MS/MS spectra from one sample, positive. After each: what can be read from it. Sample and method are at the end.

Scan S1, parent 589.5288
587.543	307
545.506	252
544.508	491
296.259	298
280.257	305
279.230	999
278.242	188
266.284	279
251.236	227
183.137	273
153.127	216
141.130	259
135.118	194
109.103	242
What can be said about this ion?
Losses from the precursor: CH3NO to 544.508. Low-mass fragments fit 135.118 C10H15+. Elutes at 9.1 min.

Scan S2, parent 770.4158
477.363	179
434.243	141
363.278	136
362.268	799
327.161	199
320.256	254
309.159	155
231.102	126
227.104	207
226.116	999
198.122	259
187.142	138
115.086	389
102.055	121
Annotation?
Low-mass fragments fit 115.086 C5H11N2O+, 102.055 C4H8NO2+. Elutes at 6.3 min.

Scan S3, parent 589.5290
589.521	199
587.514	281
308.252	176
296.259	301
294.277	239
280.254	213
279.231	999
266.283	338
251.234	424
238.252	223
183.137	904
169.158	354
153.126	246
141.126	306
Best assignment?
Unassigned. Elutes at 9.1 min.

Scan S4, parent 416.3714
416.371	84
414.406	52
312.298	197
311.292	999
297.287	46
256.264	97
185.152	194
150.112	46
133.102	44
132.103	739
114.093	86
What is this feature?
Composition C24H50NO4+; not identified further. A better scan would help confirm this. Elutes at 6.8 min.

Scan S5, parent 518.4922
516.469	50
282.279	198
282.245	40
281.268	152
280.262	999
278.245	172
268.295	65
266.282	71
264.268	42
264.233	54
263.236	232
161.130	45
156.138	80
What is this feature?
Ion formula probably C34H64NO2+. Elutes at 9.2 min.
Peaks:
- 156.138 C9H18NO+
- 263.236 C18H31O+
- 264.233 C17H30NO+
- 264.268 C18H34N+
- 280.262 C18H34NO+
- 282.245 C17H32NO2+
- 282.279 C18H36NO+

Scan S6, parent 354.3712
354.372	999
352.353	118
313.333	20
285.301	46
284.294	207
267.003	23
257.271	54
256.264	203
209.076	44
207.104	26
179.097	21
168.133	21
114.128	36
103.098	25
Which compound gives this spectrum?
Likely formula C23H47NO ([M+H]+, ion C23H48NO+). Likely class: Fatty Acyls. A better scan would help confirm this. Elutes at 8.7 min.
Peaks:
- 114.128 C7H16N+
- 256.264 C16H34NO+ loss of C7H14
- 284.294 C18H38NO+ loss of C5H10
- 354.372 precursor
Candidates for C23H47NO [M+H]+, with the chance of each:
- 20% amylamine-C18:0, CCCCCCCCCCCCCCCCCC(=O)NCCCCC
- 12% N-(3-methylbutyl)octadecanamide, CCCCCCCCCCCCCCCCCC(=O)NCCC(C)C
- 8% CCCCCCCCCCCCCCCCCC(=O)NCC(C)CC (in silico)
- 60% something else

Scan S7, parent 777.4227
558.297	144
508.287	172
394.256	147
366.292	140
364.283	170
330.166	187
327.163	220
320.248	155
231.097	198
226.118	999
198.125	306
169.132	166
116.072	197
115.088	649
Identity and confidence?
Low-mass fragments fit 116.072 C5H10NO2+, 115.088 C5H11N2O+. Elutes at 6.5 min.

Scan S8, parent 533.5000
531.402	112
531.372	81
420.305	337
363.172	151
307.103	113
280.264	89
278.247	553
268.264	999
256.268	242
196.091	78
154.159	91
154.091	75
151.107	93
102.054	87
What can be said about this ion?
Likely formula C16H33NO ([2M+Na]+, ion C32H66N2NaO2+). Another ion of the same compound would help confirm this. Elutes at 7.2 min.
Peaks:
- 102.054 C4H8NO2+
- 154.159 C10H20N+
- 268.264 C17H34NO+

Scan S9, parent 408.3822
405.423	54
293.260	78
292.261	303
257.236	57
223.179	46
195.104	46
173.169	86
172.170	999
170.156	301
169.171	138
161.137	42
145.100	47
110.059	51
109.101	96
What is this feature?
Low-mass fragments fit 170.156 C10H20NO+, 169.171 C10H21N2+. Elutes at 8.1 min.

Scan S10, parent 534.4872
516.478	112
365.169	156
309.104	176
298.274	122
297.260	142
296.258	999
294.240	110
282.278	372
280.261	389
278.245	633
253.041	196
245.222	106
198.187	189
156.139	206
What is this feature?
Ion formula probably C34H64NO3+. Elutes at 9.0 min.
Peaks:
- 156.139 C9H18NO+
- 198.187 C12H24NO+
- 282.278 C18H36NO+
- 296.258 C18H34NO2+
- 298.274 C18H36NO2+
- 516.478 C34H62NO2+ loss of H2O

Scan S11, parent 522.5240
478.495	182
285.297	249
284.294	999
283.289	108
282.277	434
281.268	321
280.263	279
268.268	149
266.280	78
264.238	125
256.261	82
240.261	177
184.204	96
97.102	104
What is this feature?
Ion formula probably C34H68NO2+. Elutes at 9.1 min.
Peaks:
- 97.102 C7H13+
- 280.263 C18H34NO+
- 282.277 C18H36NO+
- 284.294 C18H38NO+

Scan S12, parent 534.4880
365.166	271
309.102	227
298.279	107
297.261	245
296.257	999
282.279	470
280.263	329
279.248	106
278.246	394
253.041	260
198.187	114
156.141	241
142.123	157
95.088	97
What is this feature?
Ion formula probably C34H64NO3+. A better scan would help confirm this. Elutes at 8.9 min.
Peaks:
- 142.123 C8H16NO+
- 198.187 C12H24NO+
- 280.263 C18H34NO+
- 282.279 C18H36NO+
- 296.257 C18H34NO2+

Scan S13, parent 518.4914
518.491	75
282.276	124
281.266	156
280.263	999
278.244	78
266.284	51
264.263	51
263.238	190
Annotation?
Ion formula probably C34H64NO2+. Elutes at 9.1 min.
Peaks:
- 263.238 C18H31O+
- 266.284 C18H36N+
- 280.263 C18H34NO+
- 518.491 precursor

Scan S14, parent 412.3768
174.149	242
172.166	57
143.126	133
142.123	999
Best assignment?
Ion formula probably C25H50NO3+. Elutes at 8.1 min.
Peaks:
- 142.123 C8H16NO+
- 174.149 C9H20NO2+

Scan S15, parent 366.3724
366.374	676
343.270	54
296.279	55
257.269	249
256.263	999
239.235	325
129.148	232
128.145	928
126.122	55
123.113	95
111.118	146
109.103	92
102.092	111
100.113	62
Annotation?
Likely formula C24H47NO ([M+H]+, ion C24H48NO+). A better scan would help confirm this. Elutes at 8.6 min.
Peaks:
- 100.113 C6H14N+
- 102.092 C5H12NO+
- 111.118 C8H15+
- 128.145 C8H18N+
- 256.263 C16H34NO+
- 366.374 precursor
Candidates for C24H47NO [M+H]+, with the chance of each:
- 29% N-cyclohexyloctadecanamide, CCCCCCCCCCCCCCCCCC(=O)NC1CCCCC1
- 71% something else

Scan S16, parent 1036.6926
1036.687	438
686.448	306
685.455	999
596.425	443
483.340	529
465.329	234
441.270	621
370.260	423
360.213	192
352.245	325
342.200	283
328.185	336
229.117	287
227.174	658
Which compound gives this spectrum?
Likely formula C53H93N7O13 ([M+H]+, ion C53H94N7O13+). Elutes at 8.0 min.
Candidates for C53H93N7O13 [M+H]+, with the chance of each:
- 11% Surfactin C, CC(C)CCCCCCCCCC1CC(O)=NC(CCC(=O)O)C(O)=NC(CC(C)C)C(O)=NC(CC(C)C)C(O)=NC(C(C)C)C(O)=NC(CC(=O)O)C(O)=NC(CC(C)C)C(O)=NC(CC(C)C)C(=O)O1
- 11% CCCCCCCCCCCCC1CC(=O)NC(CCC(=O)O)C(=O)NC(CC(C)C)C(=O)NC(CC(C)C)C(=O)NC(C(C)C)C(=O)NC(CC(=O)O)C(=O)NC(CC(C)C)C(=O)NC(CC(C)C)C(=O)O1
- 6% CCC(C)CCCCCCCCC1CC(O)=NC(CCC(=O)O)C(O)=NC(CC(C)C)C(O)=NC(CC(C)C)C(O)=NC(C(C)C)C(O)=NC(CC(=O)O)C(O)=NC(CC(C)C)C(O)=NC(CC(C)C)C(=O)O1
- 4% CC(C)CCCCCCCCCCC1OC(=O)C(CC(C)C)NC(=O)C(CC(C)C)NC(=O)C(CC(=O)O)NC(=O)C(C(C)C)NC(=O)C(CC(C)C)NC(=O)C(CC(C)C)NC(=O)C(CCC(=O)O)NC1=O
- 68% something else

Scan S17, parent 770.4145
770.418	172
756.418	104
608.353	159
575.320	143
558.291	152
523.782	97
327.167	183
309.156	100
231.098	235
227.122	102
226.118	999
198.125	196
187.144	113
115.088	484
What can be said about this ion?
Low-mass fragments fit 115.088 C5H11N2O+. Elutes at 6.3 min.

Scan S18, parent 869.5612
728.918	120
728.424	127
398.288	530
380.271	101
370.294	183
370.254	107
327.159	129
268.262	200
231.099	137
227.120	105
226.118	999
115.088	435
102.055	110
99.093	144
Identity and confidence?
Low-mass fragments fit 115.088 C5H11N2O+, 102.055 C4H8NO2+, 99.093 C5H11N2+. Elutes at 8.1 min.

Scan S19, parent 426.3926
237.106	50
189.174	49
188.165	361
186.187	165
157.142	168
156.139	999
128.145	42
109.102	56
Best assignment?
Likely formula C26H51NO3 ([M+H]+, ion C26H52NO3+). Elutes at 8.3 min.
Peaks:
- 109.102 C8H13+
- 128.145 C8H18N+
- 156.139 C9H18NO+
- 186.187 C11H24NO+
- 188.165 C10H22NO2+

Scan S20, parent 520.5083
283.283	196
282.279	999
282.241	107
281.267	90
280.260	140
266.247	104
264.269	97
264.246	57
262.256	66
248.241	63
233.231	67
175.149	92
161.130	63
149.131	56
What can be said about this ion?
Ion formula probably C34H66NO2+. Elutes at 8.8 min.
Peaks:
- 175.149 C13H19+
- 262.256 C18H32N+
- 264.269 C18H34N+
- 266.247 C17H32NO+
- 282.241 C17H32NO2+
- 282.279 C18H36NO+

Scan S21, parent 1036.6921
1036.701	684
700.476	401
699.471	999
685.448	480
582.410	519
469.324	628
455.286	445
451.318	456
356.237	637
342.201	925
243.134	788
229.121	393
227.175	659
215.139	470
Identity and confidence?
Likely formula C53H93N7O13 ([M+H]+, ion C53H94N7O13+). Likely class: Peptidomimetics. Elutes at 8.0 min.
Peaks:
- 215.139 C10H19N2O3+
- 1036.701 precursor
Candidates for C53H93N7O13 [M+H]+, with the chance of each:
- 8% COC(=O)CC1NC(=O)C(C(C)C)NC(=O)C(CC(C)C)NC(=O)C(CC(C)C)NC(=O)C(CCC(=O)O)NC(=O)CC(CCCCCCCCC(C)C)OC(=O)C(CC(C)C)NC(=O)C(CC(C)C)NC1=O
- 7% CC(C)CCCCCCCCCCC1OC(=O)C(CC(C)C)NC(=O)C(CC(C)C)NC(=O)C(CC(=O)O)NC(=O)C(C(C)C)NC(=O)C(CC(C)C)NC(=O)C(CC(C)C)NC(=O)C(CCC(=O)O)NC1=O
- 6% Surfactin C, CC(C)CCCCCCCCCC1CC(O)=NC(CCC(=O)O)C(O)=NC(CC(C)C)C(O)=NC(CC(C)C)C(O)=NC(C(C)C)C(O)=NC(CC(=O)O)C(O)=NC(CC(C)C)C(O)=NC(CC(C)C)C(=O)O1
- 4% COC(=O)CCC1NC(=O)CC(CCCCCCCCC(C)C)OC(=O)C(C(C)C)NC(=O)C(CC(C)C)NC(=O)C(CC(=O)OC)NC(=O)C(C(C)C)NC(=O)C(CC(C)C)NC(=O)C(CC(C)C)NC1=O
- 75% something else

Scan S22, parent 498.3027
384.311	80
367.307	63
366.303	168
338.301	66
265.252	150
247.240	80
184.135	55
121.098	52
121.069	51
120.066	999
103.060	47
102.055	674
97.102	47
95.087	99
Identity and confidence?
Low-mass fragments fit 120.066 C4H10NO3+, 102.055 C4H8NO2+, 95.087 C7H11+. Elutes at 6.4 min.

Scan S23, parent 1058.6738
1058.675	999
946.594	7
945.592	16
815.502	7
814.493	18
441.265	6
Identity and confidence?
[M+Na]+ of C53H93N7O13; a weak lead is Surfactin C, CC(C)CCCCCCCCCC1CC(O)=NC(CCC(=O)O)C(O)=NC(CC(C)C)C(O)=NC(CC(C)C)C(O)=NC(C(C)C)C(O)=NC(CC(=O)O)C(O)=NC(CC(C)C)C(O)=NC(CC(C)C)C(=O)O1 or something close to it. Likely class: Peptidomimetics. Elutes at 8.0 min.
Candidates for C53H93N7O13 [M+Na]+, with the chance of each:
- 26% Surfactin C, CC(C)CCCCCCCCCC1CC(O)=NC(CCC(=O)O)C(O)=NC(CC(C)C)C(O)=NC(CC(C)C)C(O)=NC(C(C)C)C(O)=NC(CC(=O)O)C(O)=NC(CC(C)C)C(O)=NC(CC(C)C)C(=O)O1
- 74% something else

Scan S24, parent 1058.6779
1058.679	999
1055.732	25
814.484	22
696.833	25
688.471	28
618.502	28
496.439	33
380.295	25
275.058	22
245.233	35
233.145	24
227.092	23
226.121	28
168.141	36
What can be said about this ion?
Ion formula probably C53H93N7NaO13+. A better scan would help confirm this. Elutes at 8.1 min.
Peaks:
- 245.233 C12H29N4O+
- 1058.679 precursor
Candidates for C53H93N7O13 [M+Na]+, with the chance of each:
- 19% Surfactin C, CC(C)CCCCCCCCCC1CC(O)=NC(CCC(=O)O)C(O)=NC(CC(C)C)C(O)=NC(CC(C)C)C(O)=NC(C(C)C)C(O)=NC(CC(=O)O)C(O)=NC(CC(C)C)C(O)=NC(CC(C)C)C(=O)O1
- 81% something else

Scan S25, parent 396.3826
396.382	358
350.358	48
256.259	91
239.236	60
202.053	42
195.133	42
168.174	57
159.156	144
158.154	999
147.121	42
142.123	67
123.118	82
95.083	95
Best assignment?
Ion formula probably C25H50NO2+. Elutes at 8.1 min.
Peaks:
- 123.118 C9H15+
- 142.123 C8H16NO+
- 158.154 C9H20NO+
- 168.174 C11H22N+
- 239.236 C16H31O+
- 396.382 precursor

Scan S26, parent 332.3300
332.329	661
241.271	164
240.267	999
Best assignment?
[M]+ of C23H42N; a weak lead is Benzyl-dimethyl-tetradecylammonium, CCCCCCCCCCCCCC[N+](C)(C)Cc1ccccc1 or something close to it. A better scan would help confirm this. Elutes at 6.5 min.
Peaks:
- 240.267 C16H34N+ loss of C7H8
- 332.329 precursor
Candidates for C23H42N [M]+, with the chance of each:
- 61% Benzyl-dimethyl-tetradecylammonium, CCCCCCCCCCCCCC[N+](C)(C)Cc1ccccc1
- 3% benzyl-dodecyl-diethylazanium, CCCCCCCCCCCC[N+](CC)(CC)Cc1ccccc1
- 36% something else

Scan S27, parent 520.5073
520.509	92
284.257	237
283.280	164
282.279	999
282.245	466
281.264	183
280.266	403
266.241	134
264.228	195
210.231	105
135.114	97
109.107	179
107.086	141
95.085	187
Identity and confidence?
Ion formula probably C34H66NO2+. Elutes at 8.8 min.
Peaks:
- 95.085 C7H11+
- 107.086 C8H11+
- 280.266 C18H34NO+
- 282.245 C17H32NO2+
- 282.279 C18H36NO+
- 284.257 C17H34NO2+
- 520.509 precursor

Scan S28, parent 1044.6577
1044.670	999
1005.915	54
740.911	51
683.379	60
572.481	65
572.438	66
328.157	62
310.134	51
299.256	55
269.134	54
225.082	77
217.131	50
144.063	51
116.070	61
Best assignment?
[M+Na]+ of C52H91N7O13; a weak lead is Surfactin B, CC(C)CCCCCCCCC1CC(=O)NC(CCC(=O)O)C(=O)NC(CC(C)C)C(=O)NC(CC(C)C)C(=O)NC(C(C)C)C(=O)NC(CC(=O)O)C(=O)NC(CC(C)C)C(=O)NC(CC(C)C)C(=O)O1 or something close to it. A better scan would help confirm this. Elutes at 7.8 min.
Peaks:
- 116.070 C5H10NO2+
- 1044.670 precursor
Candidates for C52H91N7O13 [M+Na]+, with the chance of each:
- 43% Surfactin B, CC(C)CCCCCCCCC1CC(=O)NC(CCC(=O)O)C(=O)NC(CC(C)C)C(=O)NC(CC(C)C)C(=O)NC(C(C)C)C(=O)NC(CC(=O)O)C(=O)NC(CC(C)C)C(=O)NC(CC(C)C)C(=O)O1
- 17% Surfactin, CCCCCCCCCCCC1CC(=O)NC(CCC(=O)O)C(=O)NC(CC(C)C)C(=O)NC(CC(C)C)C(=O)NC(C(C)C)C(=O)NC(CC(=O)O)C(=O)NC(CC(C)C)C(=O)NC(CC(C)C)C(=O)O1
- 40% something else

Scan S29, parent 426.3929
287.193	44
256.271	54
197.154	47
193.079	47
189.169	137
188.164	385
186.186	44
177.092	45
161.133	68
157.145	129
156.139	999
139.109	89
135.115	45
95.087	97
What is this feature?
Likely formula C26H51NO3 ([M+H]+, ion C26H52NO3+). Elutes at 8.4 min.
Peaks:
- 95.087 C7H11+
- 156.139 C9H18NO+
- 161.133 C12H17+
- 186.186 C11H24NO+
- 188.164 C10H22NO2+
- 197.154 C12H21O2+

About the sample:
Source: Bacillus subtilis
MS platform: maXis
Sample: run type: standard; strain: EA-CB0015; material: fengycin
Project: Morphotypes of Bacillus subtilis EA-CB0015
Keywords: Bacillus subtilis, Morphotype B. subtilis
Accession: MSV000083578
